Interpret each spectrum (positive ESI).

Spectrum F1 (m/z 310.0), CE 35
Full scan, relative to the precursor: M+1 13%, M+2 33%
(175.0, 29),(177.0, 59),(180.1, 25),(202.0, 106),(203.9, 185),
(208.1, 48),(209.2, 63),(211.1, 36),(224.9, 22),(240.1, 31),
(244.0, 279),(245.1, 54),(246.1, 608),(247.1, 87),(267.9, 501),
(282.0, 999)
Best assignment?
Reads as inorganic or metal-containing ion. A better scan would help confirm this. Retention 56.7 min.

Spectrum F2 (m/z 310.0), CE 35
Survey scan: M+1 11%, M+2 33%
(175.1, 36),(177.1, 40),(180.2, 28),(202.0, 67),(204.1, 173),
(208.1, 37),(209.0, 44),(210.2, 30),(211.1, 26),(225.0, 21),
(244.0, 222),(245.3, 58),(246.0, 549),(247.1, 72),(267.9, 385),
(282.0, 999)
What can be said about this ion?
Reads as inorganic or metal-containing ion. A better scan would help confirm this. Retention 56.8 min.

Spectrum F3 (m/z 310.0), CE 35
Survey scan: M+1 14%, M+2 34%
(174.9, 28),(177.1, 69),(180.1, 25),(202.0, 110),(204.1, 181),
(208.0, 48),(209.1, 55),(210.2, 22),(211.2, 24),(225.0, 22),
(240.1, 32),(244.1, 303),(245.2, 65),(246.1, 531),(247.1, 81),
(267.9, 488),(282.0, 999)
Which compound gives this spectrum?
Reads as inorganic or metal-containing ion. A better scan would help confirm this. Retention 56.7 min.

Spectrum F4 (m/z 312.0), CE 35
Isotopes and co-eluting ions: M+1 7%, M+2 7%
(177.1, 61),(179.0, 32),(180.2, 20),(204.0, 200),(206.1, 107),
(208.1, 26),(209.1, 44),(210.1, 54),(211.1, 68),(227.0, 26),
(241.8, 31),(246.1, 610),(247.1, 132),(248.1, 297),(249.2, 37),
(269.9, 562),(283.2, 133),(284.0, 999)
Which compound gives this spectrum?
Reads as inorganic or metal-containing ion. A better scan would help confirm this. Retention 56.7 min.

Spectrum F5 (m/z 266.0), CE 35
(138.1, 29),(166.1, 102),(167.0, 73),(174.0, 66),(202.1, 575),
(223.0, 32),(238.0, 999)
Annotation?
Reads as inorganic or metal-containing ion. A better scan would help confirm this. Retention 56.8 min.

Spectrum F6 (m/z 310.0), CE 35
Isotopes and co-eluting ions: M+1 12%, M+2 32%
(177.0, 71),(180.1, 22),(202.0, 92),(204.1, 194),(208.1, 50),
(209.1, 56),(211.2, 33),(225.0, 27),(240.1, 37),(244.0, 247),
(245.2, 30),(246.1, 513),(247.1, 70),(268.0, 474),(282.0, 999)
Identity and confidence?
Reads as inorganic or metal-containing ion. A better scan would help confirm this. Retention 56.7 min.

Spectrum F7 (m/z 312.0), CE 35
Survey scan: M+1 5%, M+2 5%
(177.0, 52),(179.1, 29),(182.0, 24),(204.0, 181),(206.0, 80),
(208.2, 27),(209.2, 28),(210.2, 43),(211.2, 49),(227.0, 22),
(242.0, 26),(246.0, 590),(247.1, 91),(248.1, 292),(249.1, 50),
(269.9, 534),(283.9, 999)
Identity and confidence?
Reads as inorganic or metal-containing ion. A better scan would help confirm this. Retention 56.7 min.

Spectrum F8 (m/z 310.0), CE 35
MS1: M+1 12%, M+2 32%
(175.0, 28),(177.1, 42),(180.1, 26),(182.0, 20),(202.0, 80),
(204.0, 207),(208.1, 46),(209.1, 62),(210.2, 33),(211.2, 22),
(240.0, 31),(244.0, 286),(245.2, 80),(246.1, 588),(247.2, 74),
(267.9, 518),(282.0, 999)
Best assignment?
Reads as inorganic or metal-containing ion. A better scan would help confirm this. Retention 56.8 min.

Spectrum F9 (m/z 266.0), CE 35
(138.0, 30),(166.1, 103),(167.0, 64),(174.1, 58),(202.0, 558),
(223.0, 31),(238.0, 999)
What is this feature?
Reads as inorganic or metal-containing ion. A better scan would help confirm this. Retention 56.8 min.

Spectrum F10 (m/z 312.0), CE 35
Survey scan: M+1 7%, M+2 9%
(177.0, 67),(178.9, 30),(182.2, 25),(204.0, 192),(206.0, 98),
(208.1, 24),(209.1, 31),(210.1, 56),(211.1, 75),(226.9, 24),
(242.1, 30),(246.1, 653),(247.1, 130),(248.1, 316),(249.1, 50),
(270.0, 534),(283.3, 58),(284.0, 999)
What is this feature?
Reads as inorganic or metal-containing ion. A better scan would help confirm this. Retention 56.8 min.

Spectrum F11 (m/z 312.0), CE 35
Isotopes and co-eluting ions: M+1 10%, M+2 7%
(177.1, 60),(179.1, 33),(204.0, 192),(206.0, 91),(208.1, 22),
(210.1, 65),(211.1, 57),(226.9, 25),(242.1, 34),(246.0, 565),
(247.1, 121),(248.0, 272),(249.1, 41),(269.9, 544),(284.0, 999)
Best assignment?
Reads as inorganic or metal-containing ion. Retention 56.7 min.

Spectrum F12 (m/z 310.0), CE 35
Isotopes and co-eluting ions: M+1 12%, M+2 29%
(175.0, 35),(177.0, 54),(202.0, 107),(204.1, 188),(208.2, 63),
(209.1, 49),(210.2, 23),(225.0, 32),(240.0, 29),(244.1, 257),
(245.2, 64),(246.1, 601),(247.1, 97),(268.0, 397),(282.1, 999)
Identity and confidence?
Reads as inorganic or metal-containing ion. A better scan would help confirm this. Retention 56.8 min.

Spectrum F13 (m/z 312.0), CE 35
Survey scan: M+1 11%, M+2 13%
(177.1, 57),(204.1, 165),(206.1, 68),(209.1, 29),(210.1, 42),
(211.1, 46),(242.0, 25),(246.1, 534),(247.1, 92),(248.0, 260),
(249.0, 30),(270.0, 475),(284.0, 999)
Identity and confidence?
Reads as inorganic or metal-containing ion. Retention 56.8 min.

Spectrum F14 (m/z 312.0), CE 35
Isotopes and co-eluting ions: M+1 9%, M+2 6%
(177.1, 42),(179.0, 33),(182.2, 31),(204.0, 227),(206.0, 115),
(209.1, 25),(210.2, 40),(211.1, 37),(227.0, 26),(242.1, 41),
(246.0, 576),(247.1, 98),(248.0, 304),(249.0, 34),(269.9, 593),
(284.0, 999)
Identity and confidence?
Reads as inorganic or metal-containing ion. A better scan would help confirm this. Retention 56.7 min.

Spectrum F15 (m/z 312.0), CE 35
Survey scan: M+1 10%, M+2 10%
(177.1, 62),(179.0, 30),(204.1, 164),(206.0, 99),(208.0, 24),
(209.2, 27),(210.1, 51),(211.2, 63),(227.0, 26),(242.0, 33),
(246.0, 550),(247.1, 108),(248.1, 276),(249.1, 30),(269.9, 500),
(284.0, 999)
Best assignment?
Reads as inorganic or metal-containing ion. A better scan would help confirm this. Retention 56.8 min.

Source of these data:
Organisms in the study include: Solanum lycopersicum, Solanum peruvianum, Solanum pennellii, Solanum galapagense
MS platform: LTQ-FT (Thermo Fisher Scientific)
Run details: cultivar: LA0716; organism: Solanum pennellii; tissue: fruit
Project: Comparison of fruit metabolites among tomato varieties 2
